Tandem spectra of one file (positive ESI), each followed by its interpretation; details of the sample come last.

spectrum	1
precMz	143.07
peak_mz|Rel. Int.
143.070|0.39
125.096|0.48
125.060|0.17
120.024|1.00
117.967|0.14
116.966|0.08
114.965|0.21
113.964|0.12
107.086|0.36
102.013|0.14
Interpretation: Fragments with one fitting formula: 125.060 C7H9O2+. Observed at 0.9 min.

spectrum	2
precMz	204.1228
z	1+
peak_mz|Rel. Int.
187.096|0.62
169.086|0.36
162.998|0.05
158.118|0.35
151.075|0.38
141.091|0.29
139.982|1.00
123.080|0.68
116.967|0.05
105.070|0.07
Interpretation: Fragments with one fitting formula: 158.118 C8H16NO2+, 141.091 C8H13O2+. Observed at 1.0 min.

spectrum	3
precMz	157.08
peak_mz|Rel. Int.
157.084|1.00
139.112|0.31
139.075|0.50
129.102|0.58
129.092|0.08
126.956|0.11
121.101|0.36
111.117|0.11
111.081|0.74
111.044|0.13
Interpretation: Unknown. Observed at 0.9 min.

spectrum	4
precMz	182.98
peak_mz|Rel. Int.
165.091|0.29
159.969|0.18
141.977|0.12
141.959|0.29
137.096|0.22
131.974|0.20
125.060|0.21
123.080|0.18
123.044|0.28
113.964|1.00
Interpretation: Not annotated. Observed at 1.2 min.

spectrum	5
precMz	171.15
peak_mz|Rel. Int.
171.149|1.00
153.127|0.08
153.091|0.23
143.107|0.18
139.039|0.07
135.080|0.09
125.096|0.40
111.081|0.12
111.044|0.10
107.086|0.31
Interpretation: Fragments with one fitting formula: 125.096 C8H13O+, 111.081 C7H11O+. Observed at 1.1 min.

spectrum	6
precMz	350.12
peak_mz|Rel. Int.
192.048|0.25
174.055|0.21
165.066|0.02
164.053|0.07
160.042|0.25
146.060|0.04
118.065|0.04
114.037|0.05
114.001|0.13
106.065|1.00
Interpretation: Fragments with one fitting formula: 106.065 C7H8N+. Observed at 1.2 min.

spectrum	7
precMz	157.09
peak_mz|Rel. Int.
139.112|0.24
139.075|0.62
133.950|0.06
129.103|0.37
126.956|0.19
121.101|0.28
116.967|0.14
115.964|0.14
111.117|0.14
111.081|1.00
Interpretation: Not annotated. Observed at 1.3 min.

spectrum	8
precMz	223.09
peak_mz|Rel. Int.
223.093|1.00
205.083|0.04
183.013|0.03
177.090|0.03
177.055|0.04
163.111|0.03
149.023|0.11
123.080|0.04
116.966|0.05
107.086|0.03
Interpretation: Fragments with one fitting formula: 123.080 C8H11O+, 107.086 C8H11+. Observed at 0.9 min.

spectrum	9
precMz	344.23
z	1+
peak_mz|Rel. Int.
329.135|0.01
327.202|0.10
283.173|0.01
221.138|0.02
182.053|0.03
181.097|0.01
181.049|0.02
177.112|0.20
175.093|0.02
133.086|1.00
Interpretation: Fragments with one fitting formula: 133.086 C6H13O3+. Often a marker: 133.086 (polyethylene glycol unit); isomers are possible. Observed at 1.0 min.

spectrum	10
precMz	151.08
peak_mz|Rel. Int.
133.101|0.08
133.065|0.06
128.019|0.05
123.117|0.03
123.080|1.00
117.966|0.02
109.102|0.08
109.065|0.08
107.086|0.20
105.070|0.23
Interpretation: No confident match or formula. Observed at 1.1 min.

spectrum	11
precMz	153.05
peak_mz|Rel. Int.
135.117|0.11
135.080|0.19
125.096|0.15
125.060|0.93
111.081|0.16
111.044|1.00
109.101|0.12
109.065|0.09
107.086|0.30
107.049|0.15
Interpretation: No confident match or formula. Observed at 1.3 min.

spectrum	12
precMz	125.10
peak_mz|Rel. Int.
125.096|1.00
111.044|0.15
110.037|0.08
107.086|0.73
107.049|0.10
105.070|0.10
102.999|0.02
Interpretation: Unknown. Observed at 0.8 min.

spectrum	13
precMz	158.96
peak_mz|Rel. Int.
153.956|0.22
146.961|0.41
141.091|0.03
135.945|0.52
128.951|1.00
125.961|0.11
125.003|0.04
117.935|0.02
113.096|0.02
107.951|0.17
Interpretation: Likely inorganic or metal-containing ion. Estimated probability 0.80. Observed at 1.0 min.

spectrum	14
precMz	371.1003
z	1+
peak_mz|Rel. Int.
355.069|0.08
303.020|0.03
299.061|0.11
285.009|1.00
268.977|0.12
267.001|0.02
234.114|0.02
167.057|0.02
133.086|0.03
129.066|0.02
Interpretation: Likely siloxane background ion. Estimated probability 0.95. Observed at 1.2 min.

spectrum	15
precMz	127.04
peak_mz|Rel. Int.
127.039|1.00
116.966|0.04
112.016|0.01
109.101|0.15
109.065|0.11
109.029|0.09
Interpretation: Fragments with one fitting formula: 109.029 C6H5O2+. Observed at 0.9 min.

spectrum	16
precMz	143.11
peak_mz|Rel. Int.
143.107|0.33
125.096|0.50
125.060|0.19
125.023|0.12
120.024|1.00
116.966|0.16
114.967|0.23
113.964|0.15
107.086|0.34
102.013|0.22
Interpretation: No confident match or formula. Observed at 0.9 min.

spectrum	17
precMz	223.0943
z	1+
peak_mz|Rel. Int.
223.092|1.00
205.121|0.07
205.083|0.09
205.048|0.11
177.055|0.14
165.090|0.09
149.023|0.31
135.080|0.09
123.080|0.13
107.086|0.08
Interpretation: Fragments with one fitting formula: 123.080 C8H11O+, 107.086 C8H11+. Observed at 1.2 min.

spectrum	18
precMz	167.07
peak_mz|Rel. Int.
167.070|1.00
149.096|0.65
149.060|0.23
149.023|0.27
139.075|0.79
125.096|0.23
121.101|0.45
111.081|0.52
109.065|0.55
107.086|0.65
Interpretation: Fragments with one fitting formula: 111.081 C7H11O+, 109.065 C7H9O+, 107.086 C8H11+. Observed at 0.9 min.

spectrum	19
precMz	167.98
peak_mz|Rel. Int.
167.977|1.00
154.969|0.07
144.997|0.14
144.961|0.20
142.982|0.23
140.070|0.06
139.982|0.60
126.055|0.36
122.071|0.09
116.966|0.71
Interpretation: Likely inorganic or metal-containing ion. Estimated probability 0.80. Observed at 0.8 min.

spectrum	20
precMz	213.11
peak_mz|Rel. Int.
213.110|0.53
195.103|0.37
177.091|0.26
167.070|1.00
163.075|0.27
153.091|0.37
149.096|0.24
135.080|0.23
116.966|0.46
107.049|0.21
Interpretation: Fragments with one fitting formula: 149.096 C10H13O+, 135.080 C9H11O+. Observed at 1.3 min.

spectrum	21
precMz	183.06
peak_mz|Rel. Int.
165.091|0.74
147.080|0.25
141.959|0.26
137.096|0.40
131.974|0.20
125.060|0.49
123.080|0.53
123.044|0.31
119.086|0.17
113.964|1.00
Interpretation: Fragments with one fitting formula: 123.080 C8H11O+. Observed at 0.9 min.

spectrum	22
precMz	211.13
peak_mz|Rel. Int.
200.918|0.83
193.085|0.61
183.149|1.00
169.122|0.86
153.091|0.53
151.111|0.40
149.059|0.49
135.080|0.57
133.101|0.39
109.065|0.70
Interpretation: Fragments with one fitting formula: 169.122 C10H17O2+, 153.091 C9H13O2+, 135.080 C9H11O+. Observed at 0.9 min.

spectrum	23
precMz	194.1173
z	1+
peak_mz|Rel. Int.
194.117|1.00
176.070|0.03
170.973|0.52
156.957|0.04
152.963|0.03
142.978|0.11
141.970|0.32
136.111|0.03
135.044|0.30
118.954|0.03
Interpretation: Fragments with one fitting formula: 136.111 C9H14N+. Observed at 1.3 min.

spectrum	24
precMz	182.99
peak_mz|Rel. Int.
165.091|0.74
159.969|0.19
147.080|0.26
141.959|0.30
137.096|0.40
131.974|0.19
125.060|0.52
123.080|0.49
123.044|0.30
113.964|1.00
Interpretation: Likely inorganic or metal-containing ion. A better scan would help confirm this. Estimated probability 0.78. Observed at 0.9 min.

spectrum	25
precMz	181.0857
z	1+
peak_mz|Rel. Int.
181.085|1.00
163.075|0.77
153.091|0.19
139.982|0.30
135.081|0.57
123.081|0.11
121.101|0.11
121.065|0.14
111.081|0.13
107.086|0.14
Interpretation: Fragments with one fitting formula: 135.081 C9H11O+, 123.081 C8H11O+, 121.065 C8H9O+, 111.081 C7H11O+, 107.086 C8H11+. Observed at 1.1 min.

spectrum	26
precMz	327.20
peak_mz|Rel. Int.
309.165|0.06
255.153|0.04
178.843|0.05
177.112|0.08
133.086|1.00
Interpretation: Fragments with one fitting formula: 133.086 C6H13O3+. Often a marker: 133.086 (polyethylene glycol unit); isomers are possible. Observed at 1.2 min.

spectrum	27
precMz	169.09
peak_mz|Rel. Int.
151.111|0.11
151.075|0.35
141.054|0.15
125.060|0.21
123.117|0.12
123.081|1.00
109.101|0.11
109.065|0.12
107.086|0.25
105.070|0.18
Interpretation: Fragments with one fitting formula: 123.117 C9H15+. Observed at 1.1 min.

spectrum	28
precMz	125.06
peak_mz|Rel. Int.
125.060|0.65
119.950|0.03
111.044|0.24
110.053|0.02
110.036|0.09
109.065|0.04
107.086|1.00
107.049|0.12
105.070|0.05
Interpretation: Fragments with one fitting formula: 111.044 C6H7O2+, 107.049 C7H7O+. Observed at 0.9 min.

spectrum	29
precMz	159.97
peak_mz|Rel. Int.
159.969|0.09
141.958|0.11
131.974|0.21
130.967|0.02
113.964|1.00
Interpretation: Likely inorganic or metal-containing ion. Estimated probability 0.80. Observed at 1.1 min.

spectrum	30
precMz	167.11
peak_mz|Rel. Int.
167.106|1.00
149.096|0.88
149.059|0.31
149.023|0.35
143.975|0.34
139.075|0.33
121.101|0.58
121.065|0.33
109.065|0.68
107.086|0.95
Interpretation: Unassigned. Observed at 0.9 min.

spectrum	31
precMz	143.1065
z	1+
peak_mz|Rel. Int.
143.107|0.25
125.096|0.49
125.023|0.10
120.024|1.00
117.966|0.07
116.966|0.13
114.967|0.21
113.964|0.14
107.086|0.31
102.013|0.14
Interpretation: Fragments with one fitting formula: 125.096 C8H13O+. Observed at 1.0 min.

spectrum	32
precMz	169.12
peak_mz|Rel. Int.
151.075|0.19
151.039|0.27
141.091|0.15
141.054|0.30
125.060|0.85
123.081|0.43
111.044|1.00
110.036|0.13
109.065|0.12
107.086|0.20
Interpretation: Fragments with one fitting formula: 123.081 C8H11O+, 109.065 C7H9O+. Observed at 1.0 min.

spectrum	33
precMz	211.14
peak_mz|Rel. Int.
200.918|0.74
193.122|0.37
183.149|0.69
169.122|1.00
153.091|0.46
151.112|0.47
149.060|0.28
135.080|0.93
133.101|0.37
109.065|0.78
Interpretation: No confident match or formula. Observed at 1.2 min.

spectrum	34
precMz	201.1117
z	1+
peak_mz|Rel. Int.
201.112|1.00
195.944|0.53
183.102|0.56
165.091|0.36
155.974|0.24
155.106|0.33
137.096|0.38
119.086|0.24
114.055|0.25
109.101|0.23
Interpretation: Fragments with one fitting formula: 155.106 C9H15O2+, 137.096 C9H13O+, 109.101 C8H13+. Observed at 1.2 min.

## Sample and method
Organisms in the study include: Homo sapiens, Felis catus
MS platform: qExactive
Preparation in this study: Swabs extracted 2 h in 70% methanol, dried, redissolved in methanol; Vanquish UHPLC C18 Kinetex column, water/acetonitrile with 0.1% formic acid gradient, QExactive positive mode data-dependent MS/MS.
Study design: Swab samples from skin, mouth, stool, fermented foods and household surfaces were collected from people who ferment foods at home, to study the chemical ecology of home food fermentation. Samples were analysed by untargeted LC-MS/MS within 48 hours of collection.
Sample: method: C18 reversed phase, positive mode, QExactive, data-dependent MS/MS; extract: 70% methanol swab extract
Data set: Fermentation Festival Samples GNPS
Accession: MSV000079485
